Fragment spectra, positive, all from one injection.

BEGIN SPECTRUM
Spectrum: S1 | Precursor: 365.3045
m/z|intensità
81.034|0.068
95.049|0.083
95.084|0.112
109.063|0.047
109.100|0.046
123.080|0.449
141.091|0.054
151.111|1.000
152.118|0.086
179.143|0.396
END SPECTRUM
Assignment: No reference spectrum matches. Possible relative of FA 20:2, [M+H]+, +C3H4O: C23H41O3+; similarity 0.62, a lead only. Formula candidates: C23H41O3+ 0.79. Retention 1020 s.

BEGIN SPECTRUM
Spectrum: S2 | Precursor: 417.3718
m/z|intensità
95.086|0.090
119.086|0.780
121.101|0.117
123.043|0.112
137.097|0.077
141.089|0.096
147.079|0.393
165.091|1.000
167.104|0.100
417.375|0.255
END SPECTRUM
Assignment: Ion formula probably C28H49O2+. Retention 1019 s.

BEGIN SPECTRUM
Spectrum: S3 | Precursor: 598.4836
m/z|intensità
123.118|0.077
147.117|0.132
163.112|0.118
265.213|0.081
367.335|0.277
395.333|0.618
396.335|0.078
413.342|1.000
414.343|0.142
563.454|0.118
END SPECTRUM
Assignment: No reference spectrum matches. Formula candidates: C38H64NO4+ 0.58. The first would be C38H60O4 as [M+NH4]+. Fragments with one fitting formula: 123.118 C9H15+. Retention 1024 s.

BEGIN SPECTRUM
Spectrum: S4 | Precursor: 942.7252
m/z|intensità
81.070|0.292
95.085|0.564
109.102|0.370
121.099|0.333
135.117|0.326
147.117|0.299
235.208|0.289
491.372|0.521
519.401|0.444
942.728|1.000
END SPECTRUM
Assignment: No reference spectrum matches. No formula scored well. Fragments with one fitting formula: 135.117 C10H15+, 109.102 C8H13+, 81.070 C6H9+. Retention 1018 s.

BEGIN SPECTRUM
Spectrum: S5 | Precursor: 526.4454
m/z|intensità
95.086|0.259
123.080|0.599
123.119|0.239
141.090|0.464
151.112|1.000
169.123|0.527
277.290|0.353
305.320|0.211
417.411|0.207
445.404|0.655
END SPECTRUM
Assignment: Main product ions: 445.404 C30H53O2+, 151.112 C10H15O+, 123.080 C8H11O+. Ion formula probably C31H60NO5+. Retention 1008 s.

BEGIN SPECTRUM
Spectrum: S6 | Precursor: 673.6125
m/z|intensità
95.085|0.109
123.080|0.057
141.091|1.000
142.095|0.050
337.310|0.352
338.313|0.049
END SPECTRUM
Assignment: Ion formula probably C44H81O4+. Retention 1023 s.

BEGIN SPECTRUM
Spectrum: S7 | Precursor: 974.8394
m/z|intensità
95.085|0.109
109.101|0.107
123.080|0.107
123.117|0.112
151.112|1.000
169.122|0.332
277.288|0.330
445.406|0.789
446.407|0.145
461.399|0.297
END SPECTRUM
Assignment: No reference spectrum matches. No formula scored well. Retention 1005 s.

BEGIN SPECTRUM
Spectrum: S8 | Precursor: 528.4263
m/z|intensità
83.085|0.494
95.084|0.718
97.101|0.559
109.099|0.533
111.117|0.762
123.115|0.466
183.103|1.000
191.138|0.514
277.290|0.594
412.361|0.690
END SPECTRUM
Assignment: Ion formula probably C30H58NO6+. Retention 1015 s.

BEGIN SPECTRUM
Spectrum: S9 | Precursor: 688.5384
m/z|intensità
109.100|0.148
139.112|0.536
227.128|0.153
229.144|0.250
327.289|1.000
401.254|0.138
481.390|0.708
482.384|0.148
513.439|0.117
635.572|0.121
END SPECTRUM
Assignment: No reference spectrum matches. Formula candidates: C38H74NO9+ 0.25. Retention 1017 s.

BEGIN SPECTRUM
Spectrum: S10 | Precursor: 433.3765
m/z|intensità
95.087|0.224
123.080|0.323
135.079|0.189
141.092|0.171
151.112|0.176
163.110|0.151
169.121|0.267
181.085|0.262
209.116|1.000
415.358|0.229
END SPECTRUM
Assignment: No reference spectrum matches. No formula scored well. Fragments with one fitting formula: 141.092 C8H13O2+, 95.087 C7H11+. Retention 1012 s.

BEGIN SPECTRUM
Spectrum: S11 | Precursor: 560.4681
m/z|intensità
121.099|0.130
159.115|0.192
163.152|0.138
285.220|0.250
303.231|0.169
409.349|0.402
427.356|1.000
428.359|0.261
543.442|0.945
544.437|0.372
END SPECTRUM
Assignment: Peaks explained: 543.442 C35H59O4+, 427.356 C29H47O2+. Ion formula probably C35H62NO4+. Retention 1014 s.

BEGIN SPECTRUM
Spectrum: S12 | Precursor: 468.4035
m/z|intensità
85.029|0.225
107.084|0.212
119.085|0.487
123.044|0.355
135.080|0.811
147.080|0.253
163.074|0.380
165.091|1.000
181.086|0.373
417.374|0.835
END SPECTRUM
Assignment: Ion C28H54NO4+, likely [M+NH4]+ of C28H50O4; structure open. This scan alone may not settle the call. Retention 1021 s.

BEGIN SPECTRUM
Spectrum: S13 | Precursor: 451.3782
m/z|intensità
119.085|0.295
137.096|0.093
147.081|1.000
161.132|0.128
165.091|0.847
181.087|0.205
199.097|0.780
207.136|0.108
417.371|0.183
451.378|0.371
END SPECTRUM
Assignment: Ion formula probably C28H51O4+. This scan alone may not settle the call. Retention 1021 s.

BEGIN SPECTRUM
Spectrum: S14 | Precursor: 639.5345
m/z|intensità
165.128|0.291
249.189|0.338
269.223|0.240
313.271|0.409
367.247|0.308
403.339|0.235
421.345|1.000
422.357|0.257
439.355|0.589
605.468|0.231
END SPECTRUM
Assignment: Ion formula probably C37H71N2O6+. This ion alone may not settle the call. Retention 1002 s.

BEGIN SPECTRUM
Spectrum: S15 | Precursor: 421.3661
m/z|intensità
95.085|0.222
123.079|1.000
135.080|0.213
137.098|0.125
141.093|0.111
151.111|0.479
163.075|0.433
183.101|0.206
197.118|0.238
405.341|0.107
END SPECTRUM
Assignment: Fragments: 151.111 C10H15O+, 123.079 C8H11O+. Ion formula probably C27H49O3+. Retention 1000 s.

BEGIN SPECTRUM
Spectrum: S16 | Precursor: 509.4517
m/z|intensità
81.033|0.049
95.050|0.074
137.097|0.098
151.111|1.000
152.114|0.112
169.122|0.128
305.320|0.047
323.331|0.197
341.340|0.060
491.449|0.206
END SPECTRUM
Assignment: Fragment formulas: 491.449 C32H59O3+, 323.331 C22H43O+, 169.122 C10H17O2+, 151.111 C10H15O+. Ion formula probably C32H61O4+. Retention 1017 s.

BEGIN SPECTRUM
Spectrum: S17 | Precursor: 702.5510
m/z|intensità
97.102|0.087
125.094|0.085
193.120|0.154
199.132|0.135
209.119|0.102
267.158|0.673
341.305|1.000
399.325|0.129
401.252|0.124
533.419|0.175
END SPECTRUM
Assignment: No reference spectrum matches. No formula scored well. Fragments with one fitting formula: 97.102 C7H13+. Retention 1028 s.

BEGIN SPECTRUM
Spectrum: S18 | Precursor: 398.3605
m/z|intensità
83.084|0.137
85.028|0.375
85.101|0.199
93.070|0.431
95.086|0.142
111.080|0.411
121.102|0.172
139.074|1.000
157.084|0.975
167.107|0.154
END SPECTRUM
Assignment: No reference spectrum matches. Formula candidates: C24H48NO3+ 0.73. The first would be C24H47NO3 as [M+H]+. Fragments with one fitting formula: 85.101 C6H13+, 83.084 C6H11+. Retention 1008 s.

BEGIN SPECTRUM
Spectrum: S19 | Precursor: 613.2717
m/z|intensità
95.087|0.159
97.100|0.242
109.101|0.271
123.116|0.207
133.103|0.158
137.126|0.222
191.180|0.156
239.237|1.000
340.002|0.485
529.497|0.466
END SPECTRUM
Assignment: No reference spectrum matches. No formula scored well. Fragments with one fitting formula: 97.100 C7H13+, 95.087 C7H11+. Retention 1001 s.

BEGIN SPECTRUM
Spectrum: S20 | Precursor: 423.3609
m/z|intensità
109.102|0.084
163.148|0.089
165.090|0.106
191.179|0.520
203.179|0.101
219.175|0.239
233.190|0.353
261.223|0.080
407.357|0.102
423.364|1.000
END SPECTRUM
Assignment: Ion formula probably C30H47O+. Retention 1018 s.

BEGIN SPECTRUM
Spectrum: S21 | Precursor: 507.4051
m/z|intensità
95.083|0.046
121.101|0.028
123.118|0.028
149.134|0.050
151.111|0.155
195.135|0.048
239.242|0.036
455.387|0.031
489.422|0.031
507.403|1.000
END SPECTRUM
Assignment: Ion formula probably C31H55O5+. This scan alone may not settle the call. Retention 1010 s.

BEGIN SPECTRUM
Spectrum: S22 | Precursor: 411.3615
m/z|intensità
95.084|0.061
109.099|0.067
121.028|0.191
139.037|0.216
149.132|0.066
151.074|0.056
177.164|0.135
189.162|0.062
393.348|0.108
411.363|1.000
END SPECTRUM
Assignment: Main product ions: 393.348 C29H45+, 189.162 C14H21+, 177.164 C13H21+, 109.099 C8H13+, 95.084 C7H11+. Ion formula probably C29H47O+. Retention 1015 s.

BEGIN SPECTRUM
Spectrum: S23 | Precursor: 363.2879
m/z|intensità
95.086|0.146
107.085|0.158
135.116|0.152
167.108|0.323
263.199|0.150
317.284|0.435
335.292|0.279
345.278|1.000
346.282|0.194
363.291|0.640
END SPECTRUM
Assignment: Ion formula probably C23H39O3+. Retention 1028 s.

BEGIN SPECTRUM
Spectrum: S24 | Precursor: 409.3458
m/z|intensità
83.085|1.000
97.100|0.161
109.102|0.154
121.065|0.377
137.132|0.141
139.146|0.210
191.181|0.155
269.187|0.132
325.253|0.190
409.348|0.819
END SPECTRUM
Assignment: Main product ions: 139.146 C10H19+, 121.065 C8H9O+, 83.085 C6H11+. Ion C29H45O+, likely [M+H]+ of C29H44O; structure open. Class: Steroids and steroid derivatives. Retention 1010 s.
Ranked candidates for C29H44O [M+H]+: CCC(C=CC(C)C1CCC2C3CCC4=CC(=O)C=CC4(C)C3CCC12C)C(C)C 53%; CCC(C=CC(C)C1CCC2C3CCC4=CC=CC(=O)C4(C)C3CCC12C)C(C)C 7%; CCC(C=CC(C)C1CCC2C3CC(=O)C4=CC=CCC4(C)C3CCC12C)C(C)C 4%; not listed 36%

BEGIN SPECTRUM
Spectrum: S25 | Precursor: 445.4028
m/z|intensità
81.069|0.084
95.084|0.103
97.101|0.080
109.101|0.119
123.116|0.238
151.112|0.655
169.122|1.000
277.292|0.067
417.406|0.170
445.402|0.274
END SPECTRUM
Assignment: Main product ions: 417.406 C29H53O+, 169.122 C10H17O2+, 151.112 C10H15O+, 123.116 C9H15+. Ion formula probably C30H53O2+. Retention 999 s.

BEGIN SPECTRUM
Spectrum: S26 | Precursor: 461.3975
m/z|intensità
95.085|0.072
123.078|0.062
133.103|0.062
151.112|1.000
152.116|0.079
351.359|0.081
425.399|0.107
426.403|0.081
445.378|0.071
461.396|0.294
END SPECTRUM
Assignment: Fragments: 351.359 C24H47O+, 151.112 C10H15O+, 123.078 C8H11O+, 95.085 C7H11+. Ion formula probably C30H53O3+. Retention 1029 s.

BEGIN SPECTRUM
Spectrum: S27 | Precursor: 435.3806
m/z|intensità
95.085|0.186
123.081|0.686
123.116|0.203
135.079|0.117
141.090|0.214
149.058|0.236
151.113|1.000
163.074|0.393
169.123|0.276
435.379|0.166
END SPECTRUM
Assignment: Composition C28H51O3+; not identified further. This scan alone may not settle the call. Retention 1025 s.

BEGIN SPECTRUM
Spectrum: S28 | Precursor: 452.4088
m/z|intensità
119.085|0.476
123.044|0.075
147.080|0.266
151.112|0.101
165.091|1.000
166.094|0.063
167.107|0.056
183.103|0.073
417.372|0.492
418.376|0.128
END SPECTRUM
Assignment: Ion formula probably C28H54NO3+. This ion alone may not settle the call. Retention 1029 s.

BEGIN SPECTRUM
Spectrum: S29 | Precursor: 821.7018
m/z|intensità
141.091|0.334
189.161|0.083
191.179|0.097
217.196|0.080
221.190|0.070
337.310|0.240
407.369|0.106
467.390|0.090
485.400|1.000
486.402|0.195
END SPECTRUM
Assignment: Ion formula probably C54H93O5+. Retention 1023 s.

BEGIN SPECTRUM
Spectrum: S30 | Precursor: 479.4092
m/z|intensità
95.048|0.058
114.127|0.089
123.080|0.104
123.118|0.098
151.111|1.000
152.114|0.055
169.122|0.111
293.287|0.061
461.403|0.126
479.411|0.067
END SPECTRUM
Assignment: Ion formula probably C30H55O4+. This ion alone may not settle the call. Retention 1011 s.

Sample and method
Species: Euphorbia milii
MS platform: Maxis II q-TOF
Preparation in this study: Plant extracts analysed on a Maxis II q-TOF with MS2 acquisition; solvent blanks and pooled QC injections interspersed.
Title: Various plant parts
Accession: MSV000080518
